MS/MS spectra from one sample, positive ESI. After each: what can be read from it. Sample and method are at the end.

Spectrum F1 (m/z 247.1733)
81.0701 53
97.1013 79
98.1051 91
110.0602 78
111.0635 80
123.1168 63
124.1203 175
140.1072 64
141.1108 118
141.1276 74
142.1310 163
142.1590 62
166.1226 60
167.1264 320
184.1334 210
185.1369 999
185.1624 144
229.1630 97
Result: Best ion formula, uncertain: C12H24NO4+. What was isolated is the M+1 isotope of that ion. Retention 167 s.

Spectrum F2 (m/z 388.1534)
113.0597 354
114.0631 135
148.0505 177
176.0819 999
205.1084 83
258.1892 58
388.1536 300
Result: [M+H]+ of C19H22ClN5O2; best candidate, uncertain: 4'-hydroxytrazodone, O=c1n(CCCN2CCN(c3ccc(O)c(Cl)c3)CC2)nc2ccccn12. Estimated probability 0.56. Retention 170 s.
Possible structures for C19H22ClN5O2 [M+H]+ (probability): 4'-hydroxytrazodone, O=c1n(CCCN2CCN(c3ccc(O)c(Cl)c3)CC2)nc2ccccn12: 0.56; O=c1n(CCC[N+]2([O-])CCN(c3cccc(Cl)c3)CC2)nc2ccccn12: 0.04; something else: 0.40
Fragment ions: 113.0597 C6H9O2+; 148.0505 C7H6N3O+; 176.0819 C9H10N3O+; 205.1084 C10H13N4O+ loss of C9H10ClNO; 388.1536 C19H23ClN5O2+ precursor

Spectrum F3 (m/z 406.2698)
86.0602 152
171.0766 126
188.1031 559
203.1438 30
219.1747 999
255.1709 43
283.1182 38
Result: Candidate ion formulas, none certain: C22H36N3O4+ (score 0.80, explains 92%). Top candidate: [M+H]+ of C22H35N3O4. Under C22H36N3O4+: main product ions: 255.1709 C13H23N2O3+, 219.1747 C15H23O+, 188.1031 C7H14N3O3+, 171.0766 C7H11N2O3+, 86.0602 C4H8NO+. Retention 175 s.

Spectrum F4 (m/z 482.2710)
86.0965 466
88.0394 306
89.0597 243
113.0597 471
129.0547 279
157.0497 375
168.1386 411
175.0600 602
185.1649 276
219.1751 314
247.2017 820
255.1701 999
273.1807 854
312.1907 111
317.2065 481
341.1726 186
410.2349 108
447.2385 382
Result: By mass alone: 168.1386 C10H18NO+, 129.0547 C6H9O3+, 113.0597 C6H9O2+, 89.0597 C4H9O2+, 88.0394 C3H6NO2+, 86.0965 C5H12N+. Candidate ion formulas, none certain: C20H40N3O10+ (score 0.29, explains 88%). Retention 176 s.

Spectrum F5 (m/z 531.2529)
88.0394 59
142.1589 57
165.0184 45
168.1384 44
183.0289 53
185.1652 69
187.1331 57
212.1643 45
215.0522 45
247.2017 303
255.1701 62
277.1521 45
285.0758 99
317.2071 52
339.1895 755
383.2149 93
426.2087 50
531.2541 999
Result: By mass alone: 168.1384 C10H18NO+, 142.1589 C9H20N+, 88.0394 C3H6NO2+. Candidate ion formulas, none certain: C28H39N2O6S+ (score 0.12, explains 96%). Retention 177 s.

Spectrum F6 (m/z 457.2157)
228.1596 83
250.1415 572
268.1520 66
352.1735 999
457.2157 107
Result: Best ion formula, uncertain: C19H34N2NaO9+. This ion alone may not settle the call. Estimated probability 0.66. Retention 178 s.
Fragment ions: 228.1596 C12H22NO3+; 250.1415 C12H21NNaO3+; 268.1520 C12H23NNaO4+ loss of C7H11NO5; 352.1735 C16H27NNaO6+ loss of C3H7NO3; 457.2157 C19H34N2NaO9+ precursor

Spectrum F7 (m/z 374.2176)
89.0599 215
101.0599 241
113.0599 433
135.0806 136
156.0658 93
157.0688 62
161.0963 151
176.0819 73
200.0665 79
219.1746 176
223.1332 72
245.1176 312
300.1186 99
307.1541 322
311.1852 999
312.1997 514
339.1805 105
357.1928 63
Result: Best ion formula, uncertain: C18H32NO7+. A better scan would help confirm this. Estimated probability 0.71. Retention 179 s.
Fragment ions: 89.0599 C4H9O2+; 101.0599 C5H9O2+; 113.0599 C6H9O2+; 135.0806 C9H11O+; 156.0658 C7H10NO3+; 161.0963 C11H13O+; 219.1746 C15H23O+ loss of C3H9NO6; 223.1332 C13H19O3+ loss of C5H13NO4; 245.1176 C15H17O3+ loss of C3H15NO4; 307.1541 C17H23O5+ loss of CH9NO2; 311.1852 C17H27O5+ loss of CH5NO2; 339.1805 C18H27O6+ loss of H2O + NH3; 357.1928 C18H29O7+ loss of NH3

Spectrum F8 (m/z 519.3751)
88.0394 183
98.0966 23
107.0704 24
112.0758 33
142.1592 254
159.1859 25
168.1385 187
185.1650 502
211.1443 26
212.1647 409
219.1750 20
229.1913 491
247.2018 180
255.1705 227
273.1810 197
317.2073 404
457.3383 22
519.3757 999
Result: By mass alone: 168.1385 C10H18NO+, 142.1592 C9H20N+, 112.0758 C6H10NO+, 88.0394 C3H6NO2+. Candidate ion formulas, none certain: C25H51N4O7+ (score 0.15, explains 100%). Retention 180 s.

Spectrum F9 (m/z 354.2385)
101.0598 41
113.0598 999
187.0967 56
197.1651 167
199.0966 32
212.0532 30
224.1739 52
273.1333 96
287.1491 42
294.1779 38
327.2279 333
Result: C18H32N3O4+; most likely C18H31N3O4 as [M+H]+. No structure assigned. Estimated probability 0.88. Retention 180 s.
Fragment ions: 101.0598 C5H9O2+; 113.0598 C6H9O2+; 187.0967 C9H15O4+ loss of C9H17N3; 197.1651 C11H21N2O+ loss of C7H11NO3; 327.2279 C17H31N2O4+ loss of HCN

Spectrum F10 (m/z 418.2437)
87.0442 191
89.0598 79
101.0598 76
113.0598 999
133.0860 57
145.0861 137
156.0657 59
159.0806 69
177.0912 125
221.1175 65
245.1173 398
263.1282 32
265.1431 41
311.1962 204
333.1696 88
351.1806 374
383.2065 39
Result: By mass alone: 156.0657 C7H10NO3+, 145.0861 C7H13O3+, 133.0860 C6H13O3+, 113.0598 C6H9O2+, 101.0598 C5H9O2+, 89.0598 C4H9O2+, 87.0442 C4H7O2+. Retention 181 s.

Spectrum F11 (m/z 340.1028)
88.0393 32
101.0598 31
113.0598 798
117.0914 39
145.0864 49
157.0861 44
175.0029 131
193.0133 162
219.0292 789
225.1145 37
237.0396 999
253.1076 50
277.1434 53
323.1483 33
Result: [M+NH4]+ of C15H14O8; a weak lead is 4-[2-(2-methylprop-2-enoyloxy)ethoxycarbonyl]phthalic acid, C=C(C)C(=O)OCCOC(=O)c1ccc(C(=O)O)c(C(=O)O)c1 or something close to it. Estimated probability 0.51. Retention 184 s.
Possible structures for C15H14O8 [M+NH4]+ (probability): 4-[2-(2-methylprop-2-enoyloxy)ethoxycarbonyl]phthalic acid, C=C(C)C(=O)OCCOC(=O)c1ccc(C(=O)O)c(C(=O)O)c1: 0.21; 3-[2-(2-methylprop-2-enoyloxy)ethoxycarbonyl]phthalic acid, C=C(C)C(=O)OCCOC(=O)c1cccc(C(=O)O)c1C(=O)O: 0.08; C=C(C)C(=O)OCCOC(=O)c1cc(C(=O)O)ccc1C(=O)O: 0.06; something else: 0.65
Fragment ions: 113.0598 C6H9O2+; 145.0864 C7H13O3+ loss of C8H5NO5; 157.0861 C8H13O3+ loss of C7H5NO5; 193.0133 C9H5O5+ loss of C6H13NO3; 219.0292 C11H7O5+ loss of C4H11NO3; 237.0396 C11H9O6+ loss of C4H9NO2; 253.1076 C13H17O5+ loss of C2HNO3

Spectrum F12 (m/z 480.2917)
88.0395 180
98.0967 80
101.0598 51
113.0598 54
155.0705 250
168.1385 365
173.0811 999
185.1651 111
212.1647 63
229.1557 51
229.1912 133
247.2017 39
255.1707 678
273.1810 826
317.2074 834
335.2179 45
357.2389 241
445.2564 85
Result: Best ion formula, uncertain: C21H42N3O9+. This ion alone may not settle the call. Estimated probability 0.85. Retention 185 s.
Fragment ions: 88.0395 C3H6NO2+; 98.0967 C6H12N+; 101.0598 C5H9O2+; 113.0598 C6H9O2+; 155.0705 C8H11O3+; 168.1385 C10H18NO+; 173.0811 C8H13O4+; 185.1651 C10H21N2O+; 212.1647 C12H22NO2+; 229.1557 C11H21N2O3+; 229.1912 C12H25N2O2+; 255.1707 C13H23N2O3+; 273.1810 C13H25N2O4+; 317.2074 C15H29N2O5+ loss of C6H13NO4; 335.2179 C15H31N2O6+ loss of C6H11NO3; 357.2389 C18H33N2O5+ loss of C3H9NO4; 445.2564 C21H37N2O8+ loss of H2O + NH3

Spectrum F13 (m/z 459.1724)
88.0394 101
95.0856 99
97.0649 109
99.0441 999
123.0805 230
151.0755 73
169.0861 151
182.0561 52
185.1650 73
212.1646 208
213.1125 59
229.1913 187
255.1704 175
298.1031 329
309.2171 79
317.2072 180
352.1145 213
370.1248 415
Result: By mass alone: 123.0805 C8H11O+, 99.0441 C5H7O2+, 97.0649 C6H9O+, 95.0856 C7H11+, 88.0394 C3H6NO2+. Candidate ion formulas, none certain: C18H27N4O10+ (score 0.35, explains 91%). Retention 187 s.

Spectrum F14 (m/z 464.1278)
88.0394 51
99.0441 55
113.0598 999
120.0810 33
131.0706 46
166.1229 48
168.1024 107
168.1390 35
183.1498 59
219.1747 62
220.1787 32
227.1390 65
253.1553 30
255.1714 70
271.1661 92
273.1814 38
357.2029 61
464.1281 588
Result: By mass alone: 113.0598 C6H9O2+, 99.0441 C5H7O2+, 88.0394 C3H6NO2+. Retention 187 s.

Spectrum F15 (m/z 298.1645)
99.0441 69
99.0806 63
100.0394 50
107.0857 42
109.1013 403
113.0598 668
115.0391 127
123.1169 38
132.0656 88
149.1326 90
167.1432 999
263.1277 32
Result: Best ion formula, uncertain: C15H24NO5+. Estimated probability 0.81. Retention 188 s.
Fragment ions: 99.0441 C5H7O2+ loss of C10H17NO3; 99.0806 C6H11O+ loss of C9H13NO4; 100.0394 C4H6NO2+ loss of C11H18O3; 107.0857 C8H11+ loss of C7H13NO5; 109.1013 C8H13+ loss of C7H11NO5; 113.0598 C6H9O2+ loss of C9H15NO3; 115.0391 C5H7O3+ loss of C10H17NO2; 132.0656 C5H10NO3+ loss of C10H14O2; 149.1326 C11H17+ loss of C4H7NO5; 167.1432 C11H19O+ loss of C4H5NO4

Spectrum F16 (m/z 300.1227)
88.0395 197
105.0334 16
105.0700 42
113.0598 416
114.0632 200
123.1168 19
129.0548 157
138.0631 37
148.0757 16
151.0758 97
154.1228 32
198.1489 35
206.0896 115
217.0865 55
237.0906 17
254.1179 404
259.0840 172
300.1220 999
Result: Best ion formula, uncertain: C17H18NO4+. Estimated probability 0.84. Retention 191 s.
Fragment ions: 88.0395 C3H6NO2+; 105.0700 C8H9+ loss of C9H9NO4; 113.0598 C6H9O2+ loss of C11H9NO2; 129.0548 C6H9O3+ loss of C11H9NO; 151.0758 C9H11O2+ loss of C8H7NO2; 217.0865 C13H13O3+ loss of C4H5NO; 254.1179 C16H16NO2+ loss of CH2O2; 259.0840 C14H13NO4+•; 300.1220 C17H18NO4+ precursor

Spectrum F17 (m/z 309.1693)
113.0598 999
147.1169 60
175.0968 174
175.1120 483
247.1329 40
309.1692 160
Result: C17H25O5+; most likely C17H24O5 as [M+H]+. No structure assigned. Estimated probability 0.72. Retention 191 s.
Fragment ions: 113.0598 C6H9O2+ loss of C11H16O3; 147.1169 C11H15+ loss of C6H10O5; 175.0968 C8H15O4+ loss of C9H10O; 175.1120 C12H15O+ loss of C5H10O4; 247.1329 C15H19O3+ loss of C2H6O2; 309.1692 C17H25O5+ precursor

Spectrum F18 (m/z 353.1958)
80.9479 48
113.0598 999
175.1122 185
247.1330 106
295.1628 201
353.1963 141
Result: Best ion formula, uncertain: C19H29O6+. Estimated probability 0.58. Retention 196 s.
Fragment ions: 113.0598 C6H9O2+; 175.1122 C12H15O+ loss of C7H14O5; 247.1330 C15H19O3+ loss of C4H10O3; 353.1963 C19H29O6+ precursor

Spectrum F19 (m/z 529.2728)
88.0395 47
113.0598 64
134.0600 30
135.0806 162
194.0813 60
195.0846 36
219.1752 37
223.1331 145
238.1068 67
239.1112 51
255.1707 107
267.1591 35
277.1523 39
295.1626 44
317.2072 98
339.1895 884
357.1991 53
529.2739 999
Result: By mass alone: 135.0806 C9H11O+, 113.0598 C6H9O2+, 88.0395 C3H6NO2+. Retention 200 s.

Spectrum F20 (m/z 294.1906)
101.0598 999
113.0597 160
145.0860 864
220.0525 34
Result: Best ion formula, uncertain: C13H28NO6+. Estimated probability 0.86. Retention 201 s.
Fragment ions: 101.0598 C5H9O2+ loss of C8H19NO4; 113.0597 C6H9O2+ loss of C7H19NO4; 145.0860 C7H13O3+ loss of C6H15NO3

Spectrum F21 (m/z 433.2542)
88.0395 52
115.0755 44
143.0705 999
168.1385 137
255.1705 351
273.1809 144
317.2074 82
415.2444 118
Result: C20H37N2O8+; most likely C20H36N2O8 as [M+H]+. No structure assigned. Estimated probability 0.81. Retention 203 s.
Fragment ions: 88.0395 C3H6NO2+; 115.0755 C6H11O2+; 143.0705 C7H11O3+; 168.1385 C10H18NO+; 255.1705 C13H23N2O3+ loss of C7H14O5; 273.1809 C13H25N2O4+ loss of C7H12O4; 317.2074 C15H29N2O5+ loss of C5H8O3; 415.2444 C20H35N2O7+ loss of H2O

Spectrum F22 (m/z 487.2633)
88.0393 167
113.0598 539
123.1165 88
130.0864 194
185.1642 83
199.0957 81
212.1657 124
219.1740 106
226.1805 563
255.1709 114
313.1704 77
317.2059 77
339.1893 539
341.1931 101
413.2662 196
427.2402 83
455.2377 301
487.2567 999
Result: Neutral losses: CH4O to 455.2377. By mass alone: 130.0864 C6H12NO2+, 123.1165 C9H15+, 113.0598 C6H9O2+, 88.0393 C3H6NO2+. Candidate ion formulas, none certain: C23H39N2O9+ (score 0.30, explains 93%); C27H39N2O4S+ (score 0.14, explains 94%). Retention 204 s.

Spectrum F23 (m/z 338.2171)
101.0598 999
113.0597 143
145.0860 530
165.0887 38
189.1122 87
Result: Candidate ion formulas, none certain: C15H32NO7+ (score 0.88, explains 90%). Under C15H32NO7+: fragment formulas: 189.1122 C9H17O4+, 145.0860 C7H13O3+, 113.0597 C6H9O2+, 101.0598 C5H9O2+. Retention 204 s.

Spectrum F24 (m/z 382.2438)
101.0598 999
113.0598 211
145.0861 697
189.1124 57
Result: Best ion formula, uncertain: C17H36NO8+. Estimated probability 0.57. Retention 207 s.
Fragment ions: 101.0598 C5H9O2+; 113.0598 C6H9O2+; 145.0861 C7H13O3+; 189.1124 C9H17O4+ loss of C8H19NO4

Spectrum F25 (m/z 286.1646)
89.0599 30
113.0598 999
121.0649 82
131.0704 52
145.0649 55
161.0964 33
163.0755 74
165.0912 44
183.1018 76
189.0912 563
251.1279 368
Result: Best ion formula, uncertain: C14H24NO5+. Estimated probability 0.64. Retention 207 s.
Fragment ions: 113.0598 C6H9O2+ loss of C8H15NO3; 121.0649 C8H9O+ loss of C6H15NO4; 131.0704 C6H11O3+ loss of C8H13NO2; 145.0649 C10H9O+ loss of C4H15NO4; 165.0912 C10H13O2+ loss of C4H11NO3; 183.1018 C10H15O3+ loss of C4H9NO2; 189.0912 C12H13O2+ loss of C2H11NO3; 251.1279 C14H19O4+ loss of H2O + NH3

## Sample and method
Source: Homo sapiens
Mass spectrometer: Q Exactive
Sample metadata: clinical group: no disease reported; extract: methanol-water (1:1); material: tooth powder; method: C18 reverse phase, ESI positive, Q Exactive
Title: phase2 1000 teeth
Repository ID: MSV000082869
